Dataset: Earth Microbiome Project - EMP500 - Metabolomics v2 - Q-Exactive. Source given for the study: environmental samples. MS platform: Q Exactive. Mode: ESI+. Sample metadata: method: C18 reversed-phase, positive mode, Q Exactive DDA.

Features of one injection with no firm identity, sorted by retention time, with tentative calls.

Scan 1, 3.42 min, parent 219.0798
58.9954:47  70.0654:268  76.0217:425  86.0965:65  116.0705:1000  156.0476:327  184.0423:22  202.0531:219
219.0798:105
Losses from the precursor: NH3 to 202.0531. Fragments: 156.0476 C7H10NOS+, 116.0705 C5H10NO2+, 76.0217 C2H6NS+, 70.0654 C4H8N+. Likely Cysteinyl-Proline, NC(CS)C(=O)N1CCCC1C(=O)O or a close isomer (C8H14N2O3S, [M+H]+). Likely class: Carboxylic acids and derivatives. (p = 0.72).
Possible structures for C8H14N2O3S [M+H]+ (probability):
Cysteinyl-Proline, NC(CS)C(=O)N1CCCC1C(=O)O, p=0.72
something else, p=0.28

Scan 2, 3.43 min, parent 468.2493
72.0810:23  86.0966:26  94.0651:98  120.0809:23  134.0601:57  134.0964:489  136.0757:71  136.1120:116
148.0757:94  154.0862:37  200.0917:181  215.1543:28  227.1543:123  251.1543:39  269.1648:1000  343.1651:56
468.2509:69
[M+H]+ of C26H33N3O5; a weak lead is COc1cc(C=CC(=O)NCCCCN(CCCN)C(=O)C=Cc2ccc(O)cc2)ccc1O or something close to it. This scan alone may not settle the call. (p = 0.51).
Possible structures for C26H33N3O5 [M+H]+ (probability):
COc1cc(C=CC(=O)NCCCCN(CCCN)C(=O)C=Cc2ccc(O)cc2)ccc1O, p=0.10
COc1cc(C=CC(=O)NCCCCNCCCNC(=O)C=Cc2ccc(O)cc2)ccc1O, p=0.09
COc1cc(C=CC(=O)N(CCCCN)CCCNC(=O)C=Cc2ccc(O)cc2)ccc1O, p=0.08
COc1cc(C=CC(=O)NCCCNCCCCNC(=O)C=Cc2ccc(O)cc2)ccc1O, p=0.04
something else, p=0.69

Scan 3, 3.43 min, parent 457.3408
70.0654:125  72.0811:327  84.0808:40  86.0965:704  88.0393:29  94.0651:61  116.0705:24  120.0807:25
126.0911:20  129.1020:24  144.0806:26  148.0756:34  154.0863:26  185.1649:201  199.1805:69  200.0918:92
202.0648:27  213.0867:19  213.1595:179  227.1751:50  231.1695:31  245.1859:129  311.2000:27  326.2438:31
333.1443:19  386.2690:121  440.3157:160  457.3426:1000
Low-mass fragments fit 94.0651 C6H8N+, 86.0965 C5H12N+, 84.0808 C5H10N+, 72.0811 C4H10N+, 70.0654 C4H8N+. Often a marker: 86.0965 (leucine or isoleucine immonium), 70.0654 (proline immonium); isomers are possible. Tentative formulas, best first: C26H46N2NaO3+, score 0.13.

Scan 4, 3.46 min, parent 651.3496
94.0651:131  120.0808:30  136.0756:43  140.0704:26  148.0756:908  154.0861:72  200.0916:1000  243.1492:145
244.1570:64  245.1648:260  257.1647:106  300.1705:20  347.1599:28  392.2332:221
Low-mass fragments fit 154.0861 C8H12NO2+, 94.0651 C6H8N+.

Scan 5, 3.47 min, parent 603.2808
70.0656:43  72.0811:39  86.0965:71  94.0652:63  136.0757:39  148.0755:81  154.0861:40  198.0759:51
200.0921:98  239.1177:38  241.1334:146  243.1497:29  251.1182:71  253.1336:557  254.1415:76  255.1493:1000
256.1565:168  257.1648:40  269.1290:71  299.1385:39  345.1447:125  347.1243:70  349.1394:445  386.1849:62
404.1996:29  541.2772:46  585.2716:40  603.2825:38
Low-mass fragments fit 94.0652 C6H8N+, 86.0965 C5H12N+. Tentative formulas, best first: C33H39N4O7+, score 0.18.

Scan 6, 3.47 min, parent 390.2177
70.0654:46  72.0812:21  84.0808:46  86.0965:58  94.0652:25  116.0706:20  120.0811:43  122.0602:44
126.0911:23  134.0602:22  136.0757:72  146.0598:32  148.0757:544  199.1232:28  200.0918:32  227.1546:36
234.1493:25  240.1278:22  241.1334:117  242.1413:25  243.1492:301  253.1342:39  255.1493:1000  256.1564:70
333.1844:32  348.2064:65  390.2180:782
The ion is C24H28N3O2+. This scan alone may not settle the call. (p = 0.93)

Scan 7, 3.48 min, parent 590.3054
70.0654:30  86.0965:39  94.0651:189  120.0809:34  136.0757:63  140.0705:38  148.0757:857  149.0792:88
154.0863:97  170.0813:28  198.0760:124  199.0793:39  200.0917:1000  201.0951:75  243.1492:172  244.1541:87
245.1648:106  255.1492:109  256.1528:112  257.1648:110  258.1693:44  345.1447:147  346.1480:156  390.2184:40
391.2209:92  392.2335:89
Low-mass fragments fit 154.0863 C8H12NO2+, 136.0757 C8H10NO+, 94.0651 C6H8N+.

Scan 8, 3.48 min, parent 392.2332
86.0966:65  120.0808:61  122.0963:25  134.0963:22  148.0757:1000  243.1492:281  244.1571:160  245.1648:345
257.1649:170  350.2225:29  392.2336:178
Tentative formulas, best first: C24H30N3O2+, score 0.82. If right, neutral C24H29N3O2, [M+H]+. Under C24H30N3O2+: assigned ions: 257.1649 C16H21N2O+, 245.1648 C15H21N2O+, 243.1492 C15H19N2O+, 148.0757 C9H10NO+.

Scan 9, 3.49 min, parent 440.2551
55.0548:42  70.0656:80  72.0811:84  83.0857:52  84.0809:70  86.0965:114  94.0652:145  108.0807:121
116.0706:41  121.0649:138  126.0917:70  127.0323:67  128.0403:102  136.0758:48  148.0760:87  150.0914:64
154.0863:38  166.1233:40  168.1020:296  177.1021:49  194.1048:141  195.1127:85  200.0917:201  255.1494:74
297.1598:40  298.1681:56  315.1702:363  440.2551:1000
Tentative composition C25H34N3O4+. This ion alone may not settle the call. (p = 0.80)

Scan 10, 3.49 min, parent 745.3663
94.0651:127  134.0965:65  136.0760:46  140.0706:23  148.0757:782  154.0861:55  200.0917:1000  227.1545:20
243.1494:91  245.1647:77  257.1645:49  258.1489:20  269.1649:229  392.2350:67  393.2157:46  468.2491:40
Low-mass fragments fit 154.0861 C8H12NO2+, 134.0965 C9H12N+, 94.0651 C6H8N+.

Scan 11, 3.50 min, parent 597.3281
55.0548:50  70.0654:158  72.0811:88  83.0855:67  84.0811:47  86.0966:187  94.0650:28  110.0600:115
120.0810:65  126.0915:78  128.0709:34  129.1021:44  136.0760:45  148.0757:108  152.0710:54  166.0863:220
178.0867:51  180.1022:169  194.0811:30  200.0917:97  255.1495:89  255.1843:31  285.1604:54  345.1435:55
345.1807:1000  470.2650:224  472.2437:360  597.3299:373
Low-mass fragments fit 166.0863 C9H12NO2+, 110.0600 C6H8NO+, 86.0966 C5H12N+, 72.0811 C4H10N+, 70.0654 C4H8N+. Often a marker: 86.0966 (leucine or isoleucine immonium), 70.0654 (proline immonium); isomers are possible. Tentative formulas, best first: C32H45N4O7+, score 0.19.

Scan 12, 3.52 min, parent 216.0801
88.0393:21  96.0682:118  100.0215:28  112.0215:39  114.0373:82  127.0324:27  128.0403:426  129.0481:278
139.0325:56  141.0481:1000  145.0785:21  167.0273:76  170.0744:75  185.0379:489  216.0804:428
Losses from the precursor: CH5N to 185.0379, C2H5NO2 to 141.0481. Assigned ions: 185.0379 C7H9N2O2S+, 141.0481 C6H9N2S+. Tentatively Ovothiol B, CNC(Cc1c(S)ncn1C)C(=O)O (C8H13N3O2S, [M+H]+). Likely class: Carboxylic acids and derivatives. (p = 0.56).
Possible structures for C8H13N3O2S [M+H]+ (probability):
Ovothiol B, CNC(Cc1c(S)ncn1C)C(=O)O, p=0.56
something else, p=0.44

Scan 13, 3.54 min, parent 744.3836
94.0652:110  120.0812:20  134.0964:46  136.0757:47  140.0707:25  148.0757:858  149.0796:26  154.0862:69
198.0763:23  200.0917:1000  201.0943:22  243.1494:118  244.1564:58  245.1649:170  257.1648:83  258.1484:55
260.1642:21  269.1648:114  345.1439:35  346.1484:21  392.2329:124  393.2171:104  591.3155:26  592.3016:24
Low-mass fragments fit 154.0862 C8H12NO2+, 94.0652 C6H8N+.

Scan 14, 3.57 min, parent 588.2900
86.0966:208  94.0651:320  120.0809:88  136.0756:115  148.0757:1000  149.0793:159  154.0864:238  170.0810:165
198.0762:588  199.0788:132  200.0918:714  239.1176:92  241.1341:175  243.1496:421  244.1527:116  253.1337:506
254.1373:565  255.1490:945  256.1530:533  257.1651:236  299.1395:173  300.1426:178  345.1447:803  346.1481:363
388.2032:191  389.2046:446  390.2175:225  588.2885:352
Ion C33H39N4O6+, likely [M+H]+ of C33H38N4O6; structure open. Likely class: Tetrapyrroles and derivatives. The selected precursor is its M+1 isotope peak. (p = 0.85)

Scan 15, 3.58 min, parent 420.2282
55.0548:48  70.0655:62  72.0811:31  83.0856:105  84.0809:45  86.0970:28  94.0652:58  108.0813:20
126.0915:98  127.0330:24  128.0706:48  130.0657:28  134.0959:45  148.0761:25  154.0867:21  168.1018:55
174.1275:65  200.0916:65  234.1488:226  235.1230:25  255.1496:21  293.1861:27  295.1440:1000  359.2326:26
Tentative composition C25H30N3O3+. (p = 0.55)
